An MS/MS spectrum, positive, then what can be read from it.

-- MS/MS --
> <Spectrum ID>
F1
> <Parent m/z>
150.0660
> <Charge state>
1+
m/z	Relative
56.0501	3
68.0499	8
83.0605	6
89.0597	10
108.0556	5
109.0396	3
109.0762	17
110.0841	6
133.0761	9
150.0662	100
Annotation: The ion is C7H8N3O+. A better scan would help confirm this. Retention 408 s.

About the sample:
Source given for the study: environmental samples
MS platform: Q Exactive
Preparation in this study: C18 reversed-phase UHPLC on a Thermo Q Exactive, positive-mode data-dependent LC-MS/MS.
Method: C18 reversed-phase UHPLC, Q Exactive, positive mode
Dataset: EMP 500 Metabolomics
